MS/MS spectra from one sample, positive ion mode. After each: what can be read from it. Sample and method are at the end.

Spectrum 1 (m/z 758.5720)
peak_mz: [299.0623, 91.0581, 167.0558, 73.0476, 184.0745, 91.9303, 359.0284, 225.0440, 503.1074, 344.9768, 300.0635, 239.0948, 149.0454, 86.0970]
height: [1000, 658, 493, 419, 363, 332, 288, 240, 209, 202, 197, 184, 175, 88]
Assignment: Tentative composition C42H81NO8P+. It comes off at 0.1 min.

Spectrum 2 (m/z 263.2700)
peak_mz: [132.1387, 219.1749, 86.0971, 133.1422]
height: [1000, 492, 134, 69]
ion: ["C7H18NO+", null, "C5H12N+", null]
Assignment: Tentative composition C14H35N2O2+. Estimated probability 0.78. It comes off at 0.8 min.

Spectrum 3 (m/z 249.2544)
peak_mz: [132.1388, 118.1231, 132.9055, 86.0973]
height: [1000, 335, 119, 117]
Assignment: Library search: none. Formula: undetermined. Low-mass fragments fit 132.1388 C7H18NO+, 118.1231 C6H16NO+. It comes off at 1.0 min.

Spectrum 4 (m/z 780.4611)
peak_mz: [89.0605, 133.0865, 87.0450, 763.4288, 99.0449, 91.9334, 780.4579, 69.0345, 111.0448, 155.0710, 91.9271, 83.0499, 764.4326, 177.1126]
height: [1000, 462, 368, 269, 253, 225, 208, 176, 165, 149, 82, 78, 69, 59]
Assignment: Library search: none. Formula: undetermined. Low-mass fragments fit 89.0605 C4H9O2+, 87.0450 C4H7O2+. It comes off at 1.6 min.

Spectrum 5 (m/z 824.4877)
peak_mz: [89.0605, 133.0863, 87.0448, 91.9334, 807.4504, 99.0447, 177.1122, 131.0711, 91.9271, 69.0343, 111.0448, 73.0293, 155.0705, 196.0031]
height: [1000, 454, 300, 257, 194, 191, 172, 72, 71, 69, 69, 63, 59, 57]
ion: ["C4H9O2+", "C6H13O3+", "C4H7O2+", null, null, "C5H7O2+", "C8H17O4+", "C6H11O3+", null, "C4H5O+", "C6H7O2+", "C3H5O2+", "C8H11O3+", null]
Assignment: Tentative composition C36H74NO19+. Estimated probability 0.59. It comes off at 1.6 min.
Structure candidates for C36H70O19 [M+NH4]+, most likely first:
OCCOCCOCCOCCOCCOCCOCCOCCOC1COC2C(OCCOCCOCCOCCOCCOCCOCCO)COC12 (in silico) (9%)
OCCOCCOCCOCCOCCOCCOCCOCCOCCOC1COC2C(OCCOCCOCCOCCOCCOCCO)COC12 (in silico) (3%)
something else (88%)

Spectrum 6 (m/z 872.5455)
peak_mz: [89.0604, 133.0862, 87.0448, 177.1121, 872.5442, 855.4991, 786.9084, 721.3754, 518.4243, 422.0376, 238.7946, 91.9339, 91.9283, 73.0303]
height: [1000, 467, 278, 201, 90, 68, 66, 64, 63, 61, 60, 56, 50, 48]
ion: ["C4H9O2+", "C6H13O3+", "C4H7O2+", "C8H17O4+", "precursor", null, null, null, null, null, null, null, null, "C3H5O2+"]
Assignment: [M+NH4]+ of C38H78O20, probably OCCOCCOCCOCCOCCOCCOCCOCCOCCOCCOCCOCCOCCOCCOCCOCCOCCOCCOCCO. Likely class: Organooxygen compounds. Estimated probability 0.71. It comes off at 1.6 min.
Structure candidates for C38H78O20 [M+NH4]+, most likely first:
OCCOCCOCCOCCOCCOCCOCCOCCOCCOCCOCCOCCOCCOCCOCCOCCOCCOCCOCCO (71%)
something else (29%)

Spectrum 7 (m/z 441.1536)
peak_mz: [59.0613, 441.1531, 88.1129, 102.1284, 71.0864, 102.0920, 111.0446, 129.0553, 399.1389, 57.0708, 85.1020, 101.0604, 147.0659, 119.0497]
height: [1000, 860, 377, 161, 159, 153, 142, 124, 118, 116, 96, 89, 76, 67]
ion: ["C2H7N2+", "precursor", "C5H14N+", "C6H16N+", "C5H11+", "C5H12NO+", "C6H7O2+", "C6H9O3+", null, "C4H9+", "C6H13+", "C5H9O2+", "C6H11O4+", "C8H7O+"]
Assignment: Tentative composition C16H29N2O10S+. This spectrum alone may not be enough to confirm it. Estimated probability 0.55. It comes off at 1.9 min.

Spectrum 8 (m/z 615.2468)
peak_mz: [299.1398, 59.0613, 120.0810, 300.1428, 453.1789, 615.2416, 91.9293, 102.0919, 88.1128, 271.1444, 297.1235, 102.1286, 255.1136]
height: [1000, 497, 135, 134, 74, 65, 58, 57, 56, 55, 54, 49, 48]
ion: ["C17H19N2O3+", "C2H7N2+", "C8H10N+", null, "C23H25N4O6+", "precursor", null, "C5H12NO+", "C5H14N+", "C16H19N2O2+", null, "C6H16N+", "C15H15N2O2+"]
Assignment: Tentative composition C33H35N4O8+. This scan alone may not settle the call. Estimated probability 0.77. It comes off at 1.9 min.

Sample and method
Species: Homo sapiens
Mass spectrometer: Q-Exactive
Preparation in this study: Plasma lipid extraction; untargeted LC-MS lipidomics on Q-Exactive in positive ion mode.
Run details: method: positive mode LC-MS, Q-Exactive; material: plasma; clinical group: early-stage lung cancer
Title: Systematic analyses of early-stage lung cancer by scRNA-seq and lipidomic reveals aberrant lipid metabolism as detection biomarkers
